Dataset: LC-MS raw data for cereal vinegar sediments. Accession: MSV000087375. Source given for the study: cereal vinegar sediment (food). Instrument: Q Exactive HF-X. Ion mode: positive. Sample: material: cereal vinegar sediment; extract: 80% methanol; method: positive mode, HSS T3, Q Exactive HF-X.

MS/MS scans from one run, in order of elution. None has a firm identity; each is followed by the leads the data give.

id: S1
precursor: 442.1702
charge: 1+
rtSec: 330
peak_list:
  70.0660: 40.7  # C4H8N+
  72.0812: 10.2  # C4H10N+
  81.0339: 10.1  # C5H5O+
  84.0448: 9.6  # C4H6NO+
  84.0813: 9.0  # C5H10N+
  86.0967: 9.4  # C5H12N+
  97.0289: 11.4  # C5H5O2+
  110.0719: 26.1
  116.0714: 21.0  # C5H10NO2+
  152.0576: 10.9
  203.1027: 13.2
  280.1187: 19.6  # C14H18NO5+
  296.0988: 13.7  # C10H18NO9+
  310.1153: 81.6  # C11H20NO9+
  378.1590: 25.3
  406.1495: 22.3
  424.1629: 34.6  # C20H26NO9+
  442.1746: 100.0  # C20H28NO10+ (precursor)
Result: Tentative composition C20H28NO10+. Another ion of the same compound would help confirm this.

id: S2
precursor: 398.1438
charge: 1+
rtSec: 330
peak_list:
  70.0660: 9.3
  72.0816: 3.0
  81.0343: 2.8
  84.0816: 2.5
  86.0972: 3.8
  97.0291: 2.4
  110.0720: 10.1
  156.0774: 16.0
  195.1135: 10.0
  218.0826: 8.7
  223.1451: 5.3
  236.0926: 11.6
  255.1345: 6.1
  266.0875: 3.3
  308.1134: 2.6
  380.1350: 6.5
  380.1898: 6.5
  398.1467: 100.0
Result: Neutral losses: H2O to 380.1350, C6H10O5 to 236.0926, C6H12O6 to 218.0826. By mass alone: 156.0774 C6H10N3O2+, 110.0720 C5H8N3+, 97.0291 C5H5O2+, 86.0972 C5H12N+, 84.0816 C5H10N+, 81.0343 C5H5O+, 72.0816 C4H10N+, 70.0660 C4H8N+. Candidate ion formulas, none certain: C12H25N5O8P+ (94% of fragment height). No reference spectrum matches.

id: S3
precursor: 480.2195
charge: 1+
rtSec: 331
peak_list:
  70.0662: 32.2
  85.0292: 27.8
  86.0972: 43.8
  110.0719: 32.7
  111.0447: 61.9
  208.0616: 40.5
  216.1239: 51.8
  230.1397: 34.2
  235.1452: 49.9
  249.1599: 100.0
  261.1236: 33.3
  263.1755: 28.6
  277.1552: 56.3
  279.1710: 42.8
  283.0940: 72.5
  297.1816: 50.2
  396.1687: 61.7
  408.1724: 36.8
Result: By mass alone: 111.0447 C6H7O2+, 110.0719 C5H8N3+, 86.0972 C5H12N+, 85.0292 C4H5O2+. No confident formula. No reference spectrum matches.

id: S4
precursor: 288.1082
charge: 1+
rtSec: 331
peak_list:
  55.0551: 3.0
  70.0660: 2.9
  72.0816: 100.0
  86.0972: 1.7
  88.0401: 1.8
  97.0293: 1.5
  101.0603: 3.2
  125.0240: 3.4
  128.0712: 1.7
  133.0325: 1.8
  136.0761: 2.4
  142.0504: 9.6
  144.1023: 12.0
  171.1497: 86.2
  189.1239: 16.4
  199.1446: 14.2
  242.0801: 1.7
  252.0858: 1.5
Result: Tentative composition C12H18NO7+. Much of the strong signal is not assigned to this ion.

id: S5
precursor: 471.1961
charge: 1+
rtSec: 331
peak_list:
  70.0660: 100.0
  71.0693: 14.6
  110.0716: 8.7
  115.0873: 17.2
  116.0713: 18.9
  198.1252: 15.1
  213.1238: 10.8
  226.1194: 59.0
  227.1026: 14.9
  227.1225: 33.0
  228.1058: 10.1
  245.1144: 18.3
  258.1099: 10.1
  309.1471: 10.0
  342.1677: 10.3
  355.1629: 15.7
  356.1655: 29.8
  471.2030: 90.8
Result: By mass alone: 116.0713 C5H10NO2+, 115.0873 C5H11N2O+, 110.0716 C5H8N3+, 70.0660 C4H8N+. No confident formula. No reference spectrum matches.

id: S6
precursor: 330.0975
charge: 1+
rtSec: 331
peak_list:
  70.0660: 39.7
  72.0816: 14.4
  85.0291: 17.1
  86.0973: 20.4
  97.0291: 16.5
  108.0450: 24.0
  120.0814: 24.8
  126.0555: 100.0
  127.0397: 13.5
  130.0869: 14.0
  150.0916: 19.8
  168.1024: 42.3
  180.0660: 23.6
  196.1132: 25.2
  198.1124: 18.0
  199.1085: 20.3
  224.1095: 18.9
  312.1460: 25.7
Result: Candidate ion formulas, none certain: C17H16NO6+ (77% of fragment height). The first would be C17H15NO6 as [M+H]+. Under C17H16NO6+: fragment formulas: 196.1132 C14H14N+, 180.0660 C9H10NO3+, 150.0916 C9H12NO+, 127.0397 C6H7O3+, 126.0555 C6H8NO2+, 120.0814 C8H10N+, 108.0450 C6H6NO+, 97.0291 C5H5O2+, 85.0291 C4H5O2+, 70.0660 C4H8N+. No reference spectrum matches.

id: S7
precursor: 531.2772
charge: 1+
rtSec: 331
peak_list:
  60.0453: 25.9  # C2H6NO+
  70.0659: 68.7  # C4H8N+
  72.0817: 52.9  # C4H10N+
  84.0452: 32.3  # C4H6NO+
  85.0291: 21.2  # C4H5O2+
  86.0972: 55.8  # C5H12N+
  97.0290: 26.0  # C5H5O2+
  102.0554: 26.7  # C4H8NO2+
  110.0718: 28.9  # C5H8N3+
  147.0768: 40.7  # C5H11N2O3+
  148.0614: 51.4  # C5H10NO4+
  175.0716: 24.3  # C6H11N2O4+
  185.1655: 100.0  # C10H21N2O+
  209.0926: 37.0  # C10H13N2O3+
  210.0952: 22.5
  213.1607: 41.8  # C11H21N2O2+
  226.0833: 44.3  # C9H12N3O4+
  284.0888: 24.8  # C11H14N3O6+
Result: Tentative composition C22H39N6O9+. The call may need more than this one scan.

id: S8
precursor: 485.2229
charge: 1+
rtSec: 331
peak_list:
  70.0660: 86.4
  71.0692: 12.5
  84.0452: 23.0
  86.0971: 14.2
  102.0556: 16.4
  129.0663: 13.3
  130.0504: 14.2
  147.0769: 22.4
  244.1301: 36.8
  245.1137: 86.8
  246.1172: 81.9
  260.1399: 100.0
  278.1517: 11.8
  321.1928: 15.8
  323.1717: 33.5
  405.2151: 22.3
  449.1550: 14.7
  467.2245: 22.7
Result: Neutral losses: C6H10O5 to 323.1717. By mass alone: 147.0769 C5H11N2O3+, 130.0504 C5H8NO3+, 129.0663 C5H9N2O2+, 102.0556 C4H8NO2+, 86.0971 C5H12N+, 84.0452 C4H6NO+, 70.0660 C4H8N+. No confident formula. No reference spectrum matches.
